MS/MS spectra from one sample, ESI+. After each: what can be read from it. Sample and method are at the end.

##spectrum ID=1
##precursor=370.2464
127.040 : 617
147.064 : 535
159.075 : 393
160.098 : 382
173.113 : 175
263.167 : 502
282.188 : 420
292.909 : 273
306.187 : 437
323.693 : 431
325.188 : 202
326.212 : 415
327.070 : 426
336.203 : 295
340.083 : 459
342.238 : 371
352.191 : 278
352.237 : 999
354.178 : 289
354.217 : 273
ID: Best ion formula, uncertain: C16H36NO8+. A better scan would help confirm this. Eluted at 121 s.

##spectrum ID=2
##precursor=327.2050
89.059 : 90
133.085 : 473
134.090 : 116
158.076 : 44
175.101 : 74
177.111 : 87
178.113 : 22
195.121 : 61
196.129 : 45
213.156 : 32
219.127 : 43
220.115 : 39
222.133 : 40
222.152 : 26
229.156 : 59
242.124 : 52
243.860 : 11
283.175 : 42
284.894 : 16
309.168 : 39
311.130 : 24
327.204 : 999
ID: [M+H]+ of C14H30O8; best candidate, uncertain: heptaethylene glycol, OCCOCCOCCOCCOCCOCCOCCO. A better scan would help confirm this. Eluted at 136 s.
Peaks:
89.059 C4H9O2+
133.085 C6H13O3+ loss of C8H18O5
177.111 C8H17O4+ loss of C6H14O4
195.121 C8H19O5+ loss of C6H12O3
283.175 C12H27O7+ loss of C2H4O
327.204 C14H31O8+ precursor
Chance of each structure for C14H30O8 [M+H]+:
heptaethylene glycol, OCCOCCOCCOCCOCCOCCOCCO, p=65%
none of these, p=35%

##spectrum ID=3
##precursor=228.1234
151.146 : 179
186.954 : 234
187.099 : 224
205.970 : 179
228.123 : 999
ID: Best ion formula, uncertain: C9H19NNaO4+. This ion alone may not settle the call. Eluted at 129 s.

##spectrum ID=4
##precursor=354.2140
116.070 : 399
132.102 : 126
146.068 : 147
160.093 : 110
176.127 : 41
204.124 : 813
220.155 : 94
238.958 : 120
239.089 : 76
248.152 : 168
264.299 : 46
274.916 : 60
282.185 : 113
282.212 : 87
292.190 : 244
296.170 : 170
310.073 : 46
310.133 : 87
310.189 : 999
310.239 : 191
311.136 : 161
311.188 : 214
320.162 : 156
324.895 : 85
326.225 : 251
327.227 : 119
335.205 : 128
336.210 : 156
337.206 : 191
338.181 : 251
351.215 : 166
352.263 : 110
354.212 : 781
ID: Ion C15H32NO8+, likely [M+H]+ of C15H31NO8; structure open. A better scan would help confirm this. Eluted at 132 s.
Peaks:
116.070 C5H10NO2+
132.102 C6H14NO2+
176.127 C8H18NO3+ loss of C7H14O5
204.124 C9H18NO4+ loss of C6H14O4
220.155 C10H22NO4+ loss of C5H10O4
248.152 C11H22NO5+ loss of C4H10O3
296.170 C12H26NO7+ loss of C3H6O
310.189 C13H28NO7+ loss of C2H4O
338.181 C14H28NO8+ loss of CH4
354.212 C15H32NO8+ precursor

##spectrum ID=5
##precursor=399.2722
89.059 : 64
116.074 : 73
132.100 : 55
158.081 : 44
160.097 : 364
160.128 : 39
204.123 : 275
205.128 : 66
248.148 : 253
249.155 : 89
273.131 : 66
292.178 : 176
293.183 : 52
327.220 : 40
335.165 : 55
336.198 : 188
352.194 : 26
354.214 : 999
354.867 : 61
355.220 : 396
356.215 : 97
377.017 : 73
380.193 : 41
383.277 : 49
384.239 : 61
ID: Losses from the precursor: C2H7N to 354.214. Fragments with one fitting formula: 89.059 C4H9O2+. Eluted at 135 s.

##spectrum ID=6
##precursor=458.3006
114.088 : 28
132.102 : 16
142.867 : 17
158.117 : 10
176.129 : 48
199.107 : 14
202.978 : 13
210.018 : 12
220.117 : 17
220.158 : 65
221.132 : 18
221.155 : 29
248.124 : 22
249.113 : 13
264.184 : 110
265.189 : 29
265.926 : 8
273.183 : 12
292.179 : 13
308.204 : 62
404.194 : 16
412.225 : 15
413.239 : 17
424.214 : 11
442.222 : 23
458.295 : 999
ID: Best ion formula, uncertain: C20H44NO10+. A better scan would help confirm this. Eluted at 136 s.

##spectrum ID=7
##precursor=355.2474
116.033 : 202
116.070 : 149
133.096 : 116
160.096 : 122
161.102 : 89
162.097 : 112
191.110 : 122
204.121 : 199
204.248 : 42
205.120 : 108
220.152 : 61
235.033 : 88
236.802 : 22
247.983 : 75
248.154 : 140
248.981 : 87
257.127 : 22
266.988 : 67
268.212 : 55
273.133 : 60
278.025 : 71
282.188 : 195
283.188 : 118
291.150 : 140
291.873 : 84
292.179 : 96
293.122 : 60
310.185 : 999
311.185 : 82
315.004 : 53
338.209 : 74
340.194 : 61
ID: Fragments with one fitting formula: 116.070 C5H10NO2+, 116.033 C4H6NO3+. Eluted at 123 s.

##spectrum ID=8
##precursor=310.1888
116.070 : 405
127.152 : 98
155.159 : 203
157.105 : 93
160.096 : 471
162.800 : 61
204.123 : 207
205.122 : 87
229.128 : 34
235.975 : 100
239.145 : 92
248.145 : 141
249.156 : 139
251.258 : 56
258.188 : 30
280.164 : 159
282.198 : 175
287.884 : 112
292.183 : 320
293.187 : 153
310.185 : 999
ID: Best ion formula, uncertain: C13H28NO7+. A better scan would help confirm this. Eluted at 123 s.

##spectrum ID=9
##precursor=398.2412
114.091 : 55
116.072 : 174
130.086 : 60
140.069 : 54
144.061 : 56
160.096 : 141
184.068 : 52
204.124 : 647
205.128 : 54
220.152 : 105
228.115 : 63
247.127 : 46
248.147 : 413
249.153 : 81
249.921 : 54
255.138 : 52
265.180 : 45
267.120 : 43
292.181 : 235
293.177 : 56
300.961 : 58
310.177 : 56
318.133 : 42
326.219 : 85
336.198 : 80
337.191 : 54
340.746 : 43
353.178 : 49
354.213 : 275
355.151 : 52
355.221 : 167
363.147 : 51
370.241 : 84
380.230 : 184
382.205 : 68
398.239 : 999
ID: Ion C17H36NO9+, likely [M+H]+ of C17H35NO9; structure open. A better scan would help confirm this. Eluted at 142 s.
Peaks:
114.091 C6H12NO+
116.072 C5H10NO2+
130.086 C6H12NO2+
140.069 C7H10NO2+
160.096 C7H14NO3+
204.124 C9H18NO4+ loss of C8H18O5
220.152 C10H22NO4+ loss of C7H14O5
248.147 C11H22NO5+ loss of C6H14O4
265.180 C16H25O3+ loss of CH11NO6
267.120 C14H19O5+ loss of C3H17NO4
326.219 C14H32NO7+ loss of C3H4O2
336.198 C15H30NO7+ loss of C2H6O2
353.178 C15H29O9+ loss of C2H7N
354.213 C15H32NO8+ loss of C2H4O
370.241 C16H36NO8+ loss of CO
380.230 C17H34NO8+ loss of H2O
382.205 C16H32NO9+ loss of CH4
398.239 C17H36NO9+ precursor
Chance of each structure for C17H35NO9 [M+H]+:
O=CN(CCOCCOCCOCCO)CCOCCOCCOCCO (in silico), p=10%
none of these, p=90%

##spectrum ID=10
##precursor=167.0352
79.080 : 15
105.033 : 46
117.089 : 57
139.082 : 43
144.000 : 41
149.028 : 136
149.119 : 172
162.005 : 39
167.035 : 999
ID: Best ion formula, uncertain: C8H7O4+. A better scan would help confirm this. Eluted at 130 s.

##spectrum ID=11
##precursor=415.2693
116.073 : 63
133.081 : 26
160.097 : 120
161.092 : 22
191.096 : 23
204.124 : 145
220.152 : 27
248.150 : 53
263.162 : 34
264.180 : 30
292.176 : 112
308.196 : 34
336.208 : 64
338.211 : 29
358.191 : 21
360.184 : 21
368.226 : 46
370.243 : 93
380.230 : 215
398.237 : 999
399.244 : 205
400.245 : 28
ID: Best ion formula, uncertain: C17H39N2O9+. Eluted at 143 s.
Peaks:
160.097 C7H14NO3+
204.124 C9H18NO4+
368.226 C16H34NO8+ loss of CH5NO
370.243 C16H36NO8+ loss of CH3NO
380.230 C17H34NO8+ loss of H2O + NH3
398.237 C17H36NO9+ loss of NH3
Chance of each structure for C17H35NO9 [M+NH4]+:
O=CNCCOCCOCCOCCOCCOCCOCCOCCO (in silico), p=6%
O=CN(CCOCCOCCOCCO)CCOCCOCCOCCO (in silico), p=6%
none of these, p=88%

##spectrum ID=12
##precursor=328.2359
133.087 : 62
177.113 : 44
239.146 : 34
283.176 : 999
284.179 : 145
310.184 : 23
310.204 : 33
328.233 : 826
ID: Ion C14H34NO7+, likely [M+NH4]+ of C14H30O7; structure open. A better scan would help confirm this. Eluted at 130 s.
Peaks:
133.087 C6H13O3+ loss of C8H21NO4
177.113 C8H17O4+ loss of C6H17NO3
283.176 C12H27O7+ loss of C2H7N
328.233 C14H34NO7+ precursor
Chance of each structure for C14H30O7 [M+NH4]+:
CCOCCOCCOCCOCCOCCOCCO, p=44%
none of these, p=56%

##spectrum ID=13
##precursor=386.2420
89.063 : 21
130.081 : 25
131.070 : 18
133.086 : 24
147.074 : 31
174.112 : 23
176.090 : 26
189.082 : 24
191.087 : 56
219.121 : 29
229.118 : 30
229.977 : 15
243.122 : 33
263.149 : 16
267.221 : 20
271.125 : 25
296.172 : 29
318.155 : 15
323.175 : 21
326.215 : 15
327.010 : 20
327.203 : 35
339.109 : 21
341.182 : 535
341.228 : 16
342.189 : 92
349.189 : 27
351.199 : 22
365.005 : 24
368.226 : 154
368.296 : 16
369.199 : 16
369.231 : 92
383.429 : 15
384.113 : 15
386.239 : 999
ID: Best ion formula, uncertain: C20H33N3NaO3+. A better scan would help confirm this. Eluted at 142 s.
Peaks:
174.112 C8H16NO3+
191.087 C15H11+ loss of C5H22N3NaO3
229.118 C13H18NaO2+ loss of C7H15N3O
341.182 C18H26N2NaO3+ loss of C2H7N
368.226 C20H31N3NaO2+ loss of H2O
386.239 C20H33N3NaO3+ precursor

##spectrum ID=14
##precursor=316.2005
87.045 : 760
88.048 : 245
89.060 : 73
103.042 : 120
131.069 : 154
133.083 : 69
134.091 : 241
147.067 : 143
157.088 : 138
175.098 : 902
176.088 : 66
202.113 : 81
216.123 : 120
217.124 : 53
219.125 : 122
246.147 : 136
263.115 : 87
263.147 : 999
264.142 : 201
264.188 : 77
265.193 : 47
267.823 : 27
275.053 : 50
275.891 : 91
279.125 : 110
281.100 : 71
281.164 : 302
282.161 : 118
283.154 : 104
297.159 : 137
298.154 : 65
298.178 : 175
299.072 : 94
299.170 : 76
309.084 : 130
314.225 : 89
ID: Losses from the precursor: H2O + NH3 to 281.164. Fragments with one fitting formula: 89.060 C4H9O2+, 87.045 C4H7O2+. Eluted at 121 s.

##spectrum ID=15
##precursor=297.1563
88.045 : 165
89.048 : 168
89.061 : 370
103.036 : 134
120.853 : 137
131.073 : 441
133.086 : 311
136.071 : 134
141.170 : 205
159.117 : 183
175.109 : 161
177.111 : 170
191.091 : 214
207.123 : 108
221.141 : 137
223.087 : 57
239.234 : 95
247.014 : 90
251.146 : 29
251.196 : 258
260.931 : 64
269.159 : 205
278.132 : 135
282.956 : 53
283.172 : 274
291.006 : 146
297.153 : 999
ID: Losses from the precursor: CO to 269.159. Fragments with one fitting formula: 89.061 C4H9O2+. Often a marker: 89.061 (polyethylene glycol unit); isomers are possible. Eluted at 130 s.

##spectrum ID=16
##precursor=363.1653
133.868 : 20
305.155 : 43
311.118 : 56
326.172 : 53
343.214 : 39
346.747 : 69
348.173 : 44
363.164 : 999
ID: Best ion formula, uncertain: C15H24N4NaO5+. This ion alone may not settle the call. Eluted at 136 s.

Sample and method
Sample origin: Homo sapiens
MS platform: maXis
Preparation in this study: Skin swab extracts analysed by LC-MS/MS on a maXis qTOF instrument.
Sample: material: skin swab extract
Data set: skin swabs
